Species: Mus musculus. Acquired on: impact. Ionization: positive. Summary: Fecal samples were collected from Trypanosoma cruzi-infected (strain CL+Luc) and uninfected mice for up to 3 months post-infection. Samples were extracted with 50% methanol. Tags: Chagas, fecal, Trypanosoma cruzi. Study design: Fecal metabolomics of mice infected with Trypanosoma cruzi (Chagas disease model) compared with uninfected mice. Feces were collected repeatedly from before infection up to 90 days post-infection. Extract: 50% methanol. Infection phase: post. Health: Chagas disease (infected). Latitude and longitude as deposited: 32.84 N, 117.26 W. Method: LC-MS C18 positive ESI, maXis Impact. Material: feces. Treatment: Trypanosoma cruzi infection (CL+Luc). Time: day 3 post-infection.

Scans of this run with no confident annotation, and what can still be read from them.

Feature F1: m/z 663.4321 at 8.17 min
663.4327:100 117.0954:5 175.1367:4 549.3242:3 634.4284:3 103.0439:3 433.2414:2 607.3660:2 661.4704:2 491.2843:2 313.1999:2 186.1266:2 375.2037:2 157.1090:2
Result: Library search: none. No formula scored well. Losses from the precursor: C4H8 to 607.3660.

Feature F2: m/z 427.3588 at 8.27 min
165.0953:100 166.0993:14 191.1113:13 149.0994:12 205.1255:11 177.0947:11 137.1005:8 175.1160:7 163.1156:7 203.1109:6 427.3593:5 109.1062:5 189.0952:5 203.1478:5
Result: Ion formula C29H47O2+; adduct and structure open. A better scan would help confirm this. Much of the strong signal is not assigned to this ion.

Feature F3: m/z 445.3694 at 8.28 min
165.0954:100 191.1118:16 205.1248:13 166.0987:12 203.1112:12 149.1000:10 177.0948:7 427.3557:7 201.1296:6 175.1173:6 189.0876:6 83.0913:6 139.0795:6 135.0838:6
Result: Ion formula C29H49O3+; adduct and structure open. A better scan would help confirm this. Much of the strong signal is not assigned to this ion.

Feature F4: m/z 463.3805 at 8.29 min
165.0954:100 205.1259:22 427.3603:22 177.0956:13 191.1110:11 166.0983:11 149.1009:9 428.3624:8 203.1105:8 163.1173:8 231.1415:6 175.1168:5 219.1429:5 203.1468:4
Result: Ion formula C29H51O4+; adduct and structure open. This ion alone may not settle the call. Much of the strong signal is not assigned to this ion.

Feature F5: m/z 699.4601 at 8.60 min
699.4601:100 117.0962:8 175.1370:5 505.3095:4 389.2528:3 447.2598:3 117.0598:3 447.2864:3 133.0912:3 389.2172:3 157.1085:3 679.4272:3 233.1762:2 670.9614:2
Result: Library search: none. No formula scored well.

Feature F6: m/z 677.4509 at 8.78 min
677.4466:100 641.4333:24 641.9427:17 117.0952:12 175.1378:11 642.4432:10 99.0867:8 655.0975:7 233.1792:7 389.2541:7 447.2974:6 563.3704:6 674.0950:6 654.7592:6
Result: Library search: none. No formula scored well. Losses from the precursor: 2 H2O to 641.4333.

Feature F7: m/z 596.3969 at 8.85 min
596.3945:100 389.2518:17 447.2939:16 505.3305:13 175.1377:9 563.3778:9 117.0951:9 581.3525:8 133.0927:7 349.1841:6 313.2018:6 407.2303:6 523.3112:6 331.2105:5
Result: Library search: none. No formula scored well. Losses from the precursor: C3H9NO2 to 505.3305.

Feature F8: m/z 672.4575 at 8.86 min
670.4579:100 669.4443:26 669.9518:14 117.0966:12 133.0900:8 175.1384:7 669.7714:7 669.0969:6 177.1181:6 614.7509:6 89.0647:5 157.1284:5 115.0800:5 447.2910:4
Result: Best ion formula, uncertain: C32H66NO13+. The call may need more than this one scan. Much of the strong signal is not assigned to this ion.

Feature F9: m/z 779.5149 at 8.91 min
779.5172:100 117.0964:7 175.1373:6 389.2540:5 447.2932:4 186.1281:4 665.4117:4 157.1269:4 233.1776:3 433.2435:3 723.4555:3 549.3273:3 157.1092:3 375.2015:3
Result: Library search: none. No formula scored well. Losses from the precursor: C4H8 to 723.4555.

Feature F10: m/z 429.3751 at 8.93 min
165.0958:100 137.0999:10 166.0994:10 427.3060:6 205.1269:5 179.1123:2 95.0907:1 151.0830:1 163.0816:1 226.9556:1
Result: Best ion formula, uncertain: C29H49O2+. A better scan would help confirm this. Much of the strong signal is not assigned to this ion.

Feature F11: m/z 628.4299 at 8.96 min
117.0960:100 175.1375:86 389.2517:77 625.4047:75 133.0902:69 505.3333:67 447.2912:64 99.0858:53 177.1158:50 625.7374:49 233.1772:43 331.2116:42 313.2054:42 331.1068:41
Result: Reads as siloxane background ion. A better scan would help confirm this.

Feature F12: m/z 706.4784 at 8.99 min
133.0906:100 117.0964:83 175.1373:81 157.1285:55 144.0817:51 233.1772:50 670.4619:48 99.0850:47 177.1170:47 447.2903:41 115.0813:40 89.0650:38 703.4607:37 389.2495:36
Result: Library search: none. No formula scored well. Losses from the precursor: 2 H2O to 670.4619. Fragments with one fitting formula: 144.0817 C10H10N+.

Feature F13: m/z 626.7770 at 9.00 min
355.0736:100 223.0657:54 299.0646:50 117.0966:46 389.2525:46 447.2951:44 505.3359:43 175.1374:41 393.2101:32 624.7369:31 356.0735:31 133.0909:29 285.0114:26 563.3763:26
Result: Reads as siloxane background ion.

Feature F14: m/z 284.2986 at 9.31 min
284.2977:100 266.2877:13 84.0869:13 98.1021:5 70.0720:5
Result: Best ion formula, uncertain: C18H38NO+. A better scan would help confirm this.

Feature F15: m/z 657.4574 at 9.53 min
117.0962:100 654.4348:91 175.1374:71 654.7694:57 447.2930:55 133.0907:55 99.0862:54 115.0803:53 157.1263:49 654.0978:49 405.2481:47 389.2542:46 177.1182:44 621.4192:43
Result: Best ion formula, uncertain: C34H66NaO10+. The call may need more than this one scan. Much of the strong signal is not assigned to this ion.

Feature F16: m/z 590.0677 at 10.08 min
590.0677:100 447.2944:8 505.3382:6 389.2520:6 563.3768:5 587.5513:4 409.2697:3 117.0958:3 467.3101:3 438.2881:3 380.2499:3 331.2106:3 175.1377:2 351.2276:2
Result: Reads as inorganic or metal-containing ion. A better scan would help confirm this.

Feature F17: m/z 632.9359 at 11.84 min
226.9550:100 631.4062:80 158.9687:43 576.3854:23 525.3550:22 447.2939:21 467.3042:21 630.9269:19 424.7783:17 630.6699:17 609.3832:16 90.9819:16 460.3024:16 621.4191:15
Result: Reads as inorganic or metal-containing ion. A better scan would help confirm this.

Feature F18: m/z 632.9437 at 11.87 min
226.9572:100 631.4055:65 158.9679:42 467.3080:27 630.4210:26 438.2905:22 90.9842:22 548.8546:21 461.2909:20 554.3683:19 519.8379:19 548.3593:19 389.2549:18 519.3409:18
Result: Reads as inorganic or metal-containing ion. A better scan would help confirm this.

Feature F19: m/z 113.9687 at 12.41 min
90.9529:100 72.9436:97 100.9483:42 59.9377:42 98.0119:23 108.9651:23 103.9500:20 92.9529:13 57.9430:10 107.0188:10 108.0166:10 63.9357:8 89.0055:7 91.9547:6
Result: Reads as inorganic or metal-containing ion.

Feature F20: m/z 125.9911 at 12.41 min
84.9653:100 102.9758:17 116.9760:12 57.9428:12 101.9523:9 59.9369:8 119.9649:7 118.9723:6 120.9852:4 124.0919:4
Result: Reads as inorganic or metal-containing ion.

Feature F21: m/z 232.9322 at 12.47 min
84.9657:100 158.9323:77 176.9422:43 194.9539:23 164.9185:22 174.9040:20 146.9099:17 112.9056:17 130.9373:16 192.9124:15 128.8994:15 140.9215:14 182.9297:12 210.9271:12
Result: Reads as inorganic or metal-containing ion.

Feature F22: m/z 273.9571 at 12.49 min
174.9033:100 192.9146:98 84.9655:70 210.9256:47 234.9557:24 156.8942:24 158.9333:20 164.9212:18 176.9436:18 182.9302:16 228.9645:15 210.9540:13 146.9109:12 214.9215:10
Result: Reads as inorganic or metal-containing ion.
